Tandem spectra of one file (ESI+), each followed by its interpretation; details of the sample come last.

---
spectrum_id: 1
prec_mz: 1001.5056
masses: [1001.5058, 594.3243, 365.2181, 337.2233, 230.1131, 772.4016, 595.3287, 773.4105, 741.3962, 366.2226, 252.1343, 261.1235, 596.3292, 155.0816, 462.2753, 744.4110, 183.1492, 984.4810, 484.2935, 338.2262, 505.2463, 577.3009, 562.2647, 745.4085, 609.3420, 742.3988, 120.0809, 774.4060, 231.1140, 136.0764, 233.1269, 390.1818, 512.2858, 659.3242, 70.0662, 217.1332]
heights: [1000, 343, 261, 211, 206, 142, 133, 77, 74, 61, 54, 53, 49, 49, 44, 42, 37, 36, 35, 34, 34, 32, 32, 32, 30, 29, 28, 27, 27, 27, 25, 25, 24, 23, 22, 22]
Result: Tentatively CCC(C)C(NC(=O)C1CCCN1C(=O)CNC(=O)C1CCCN1C(=O)C(Cc1ccccc1)NC(=O)C1CCCN1C(=O)C(N)Cc1ccc(O)cc1)C(=O)N1CCCC1C(=O)NC(CC(N)=O)C(=O)O or a related isomer (C50H68N10O12, [M+H]+). RT 184 s.
Ranked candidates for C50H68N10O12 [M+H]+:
- CCC(C)C(NC(=O)C1CCCN1C(=O)CNC(=O)C1CCCN1C(=O)C(Cc1ccccc1)NC(=O)C1CCCN1C(=O)C(N)Cc1ccc(O)cc1)C(=O)N1CCCC1C(=O)NC(CC(N)=O)C(=O)O: 0.38
- something else: 0.62
Peak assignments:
- 70.0662 = C4H8N+
- 120.0809 = C8H10N+
- 136.0764 = C8H10NO+
- 155.0816 = C7H11N2O2+
- 183.1492 = C10H19N2O+
- 217.1332 = C13H17N2O+
- 230.1131 = C9H16N3O4+
- 233.1269 = C9H13N8+
- 252.1343 = C12H18N3O3+
- 261.1235 = C14H17N2O3+
- 984.4810 = C50H66N9O12+
- 1001.5058 = precursor

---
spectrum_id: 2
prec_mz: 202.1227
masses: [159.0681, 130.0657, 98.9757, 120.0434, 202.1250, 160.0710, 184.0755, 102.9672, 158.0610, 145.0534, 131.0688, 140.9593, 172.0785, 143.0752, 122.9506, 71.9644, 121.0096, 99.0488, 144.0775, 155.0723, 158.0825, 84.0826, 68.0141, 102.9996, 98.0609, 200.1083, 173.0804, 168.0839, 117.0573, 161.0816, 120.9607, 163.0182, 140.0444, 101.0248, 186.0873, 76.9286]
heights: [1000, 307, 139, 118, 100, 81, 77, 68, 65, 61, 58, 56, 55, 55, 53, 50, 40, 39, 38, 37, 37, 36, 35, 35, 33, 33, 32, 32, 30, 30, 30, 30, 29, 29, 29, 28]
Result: Best ion formula, uncertain: C13H16NO+. This spectrum alone may not be enough to confirm it. RT 185 s.
Ranked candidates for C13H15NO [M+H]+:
- 2-butyl-1H-quinolin-4-one, CCCCc1cc(=O)c2ccccc2[nH]1: 0.53
- 2-(2-methylpropyl)-1H-quinolin-4-one, CC(C)Cc1cc(=O)c2ccccc2[nH]1: 0.03
- something else: 0.44
Peak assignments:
- 130.0657 = C9H8N+
- 158.0610 = C10H8NO+
- 159.0681 = C10H9NO+•
- 202.1250 = precursor

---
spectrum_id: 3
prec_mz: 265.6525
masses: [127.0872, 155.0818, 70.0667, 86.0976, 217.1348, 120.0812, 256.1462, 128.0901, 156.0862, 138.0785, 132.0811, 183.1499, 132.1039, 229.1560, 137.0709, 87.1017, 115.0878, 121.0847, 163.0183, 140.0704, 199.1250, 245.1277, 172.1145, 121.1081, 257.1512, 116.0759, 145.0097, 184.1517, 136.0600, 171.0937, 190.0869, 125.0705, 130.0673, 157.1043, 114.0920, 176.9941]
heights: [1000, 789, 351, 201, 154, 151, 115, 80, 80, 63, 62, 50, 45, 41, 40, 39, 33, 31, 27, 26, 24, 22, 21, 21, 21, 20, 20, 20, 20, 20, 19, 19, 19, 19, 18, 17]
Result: Formula: undetermined. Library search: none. RT 182 s.

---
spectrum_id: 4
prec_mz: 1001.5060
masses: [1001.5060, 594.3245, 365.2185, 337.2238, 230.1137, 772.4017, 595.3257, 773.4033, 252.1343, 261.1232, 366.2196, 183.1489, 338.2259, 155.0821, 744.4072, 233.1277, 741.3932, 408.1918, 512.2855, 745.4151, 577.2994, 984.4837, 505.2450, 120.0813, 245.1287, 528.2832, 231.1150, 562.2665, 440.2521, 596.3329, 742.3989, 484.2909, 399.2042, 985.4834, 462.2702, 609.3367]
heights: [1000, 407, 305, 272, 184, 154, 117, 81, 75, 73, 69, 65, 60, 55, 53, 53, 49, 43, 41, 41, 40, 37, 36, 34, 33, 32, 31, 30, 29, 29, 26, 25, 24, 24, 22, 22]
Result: Tentatively CCC(C)C(NC(=O)C1CCCN1C(=O)CNC(=O)C1CCCN1C(=O)C(Cc1ccccc1)NC(=O)C1CCCN1C(=O)C(N)Cc1ccc(O)cc1)C(=O)N1CCCC1C(=O)NC(CC(N)=O)C(=O)O or a related isomer (C50H68N10O12, [M+H]+). Class: Carboxylic acids and derivatives. RT 185 s.
Ranked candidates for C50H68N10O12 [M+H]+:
- CCC(C)C(NC(=O)C1CCCN1C(=O)CNC(=O)C1CCCN1C(=O)C(Cc1ccccc1)NC(=O)C1CCCN1C(=O)C(N)Cc1ccc(O)cc1)C(=O)N1CCCC1C(=O)NC(CC(N)=O)C(=O)O: 0.38
- something else: 0.62
Peak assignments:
- 120.0813 = C8H10N+
- 155.0821 = C7H11N2O2+
- 183.1489 = C10H19N2O+
- 245.1287 = C14H17N2O2+
- 252.1343 = C12H18N3O3+
- 984.4837 = C50H66N9O12+
- 985.4834 = C49H65N10O12+
- 1001.5060 = precursor

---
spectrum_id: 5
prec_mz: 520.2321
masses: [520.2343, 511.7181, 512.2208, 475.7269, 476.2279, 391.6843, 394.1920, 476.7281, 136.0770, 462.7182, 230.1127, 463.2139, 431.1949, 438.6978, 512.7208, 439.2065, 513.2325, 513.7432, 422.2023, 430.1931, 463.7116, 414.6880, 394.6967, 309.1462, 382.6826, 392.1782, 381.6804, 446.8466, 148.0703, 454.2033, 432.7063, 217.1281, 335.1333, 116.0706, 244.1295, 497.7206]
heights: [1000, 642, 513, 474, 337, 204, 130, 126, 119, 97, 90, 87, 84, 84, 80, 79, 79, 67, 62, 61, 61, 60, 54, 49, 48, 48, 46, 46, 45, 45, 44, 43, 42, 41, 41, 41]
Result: By mass alone: 136.0770 C8H10NO+, 116.0706 C5H10NO2+. Formula: undetermined. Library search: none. RT 188 s.

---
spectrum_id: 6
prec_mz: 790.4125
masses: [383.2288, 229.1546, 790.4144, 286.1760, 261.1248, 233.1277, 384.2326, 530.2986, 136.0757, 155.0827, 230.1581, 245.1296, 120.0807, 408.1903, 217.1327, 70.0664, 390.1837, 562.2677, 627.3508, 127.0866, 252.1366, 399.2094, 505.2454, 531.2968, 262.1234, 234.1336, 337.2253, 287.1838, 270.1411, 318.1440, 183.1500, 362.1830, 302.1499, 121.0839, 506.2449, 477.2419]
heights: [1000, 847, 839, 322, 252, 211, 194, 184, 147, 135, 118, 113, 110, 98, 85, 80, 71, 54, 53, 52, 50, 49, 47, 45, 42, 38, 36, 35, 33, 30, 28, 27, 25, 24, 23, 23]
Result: [M+H]+ of C41H55N7O9; probably CCC(C)C(NC(=O)C1CCCN1C(=O)CNC(=O)C1CCCN1C(=O)C(Cc1ccccc1)NC(=O)C1CCCN1C(=O)C(N)Cc1ccc(O)cc1)C(=O)O or a near isomer. RT 191 s.
Ranked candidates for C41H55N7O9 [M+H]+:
- CCC(C)C(NC(=O)C1CCCN1C(=O)CNC(=O)C1CCCN1C(=O)C(Cc1ccccc1)NC(=O)C1CCCN1C(=O)C(N)Cc1ccc(O)cc1)C(=O)O: 0.73
- something else: 0.27
Peak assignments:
- 70.0664 = C4H8N+
- 120.0807 = C8H10N+
- 127.0866 = C6H11N2O+
- 136.0757 = C8H10NO+
- 155.0827 = C7H11N2O2+
- 229.1546 = C11H21N2O3+
- 245.1296 = C14H17N2O2+
- 261.1248 = C14H17N2O3+
- 262.1234 = C18H16NO+
- 286.1760 = C13H24N3O4+
- 562.2677 = C30H36N5O6+
- 790.4144 = precursor

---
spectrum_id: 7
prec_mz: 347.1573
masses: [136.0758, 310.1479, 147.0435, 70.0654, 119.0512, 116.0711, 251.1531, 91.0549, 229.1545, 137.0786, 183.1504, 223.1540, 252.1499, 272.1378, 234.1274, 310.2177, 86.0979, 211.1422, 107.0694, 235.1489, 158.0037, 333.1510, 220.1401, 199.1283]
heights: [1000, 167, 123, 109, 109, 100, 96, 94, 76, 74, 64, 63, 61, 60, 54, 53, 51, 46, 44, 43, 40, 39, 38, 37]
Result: By mass alone: 116.0711 C5H10NO2+, 91.0549 C7H7+, 70.0654 C4H8N+. Formula: undetermined. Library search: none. RT 187 s.

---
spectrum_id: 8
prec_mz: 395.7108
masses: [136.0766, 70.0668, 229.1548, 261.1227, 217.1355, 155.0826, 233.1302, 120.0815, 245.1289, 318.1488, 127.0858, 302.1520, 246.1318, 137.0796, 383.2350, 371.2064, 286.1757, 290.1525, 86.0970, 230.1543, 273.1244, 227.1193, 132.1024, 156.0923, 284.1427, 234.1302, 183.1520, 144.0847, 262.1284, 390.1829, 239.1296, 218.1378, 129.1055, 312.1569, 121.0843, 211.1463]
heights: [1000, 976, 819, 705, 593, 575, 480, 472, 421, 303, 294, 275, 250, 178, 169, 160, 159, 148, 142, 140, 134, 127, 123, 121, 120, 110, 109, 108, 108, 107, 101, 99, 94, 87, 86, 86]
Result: By mass alone: 136.0766 C8H10NO+, 120.0815 C8H10N+, 86.0970 C5H12N+. Formula: undetermined. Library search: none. RT 191 s.

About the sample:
Species: Pseudomonas aeruginosa
Instrument: maXis
Strain: PA14
Method: Bruker maXis LC-MS/MS
Study: MIMB Feature Based Molecular Networking for Metabolite Annotation Sample Data
Tags: Pseudomonas aeruginosa
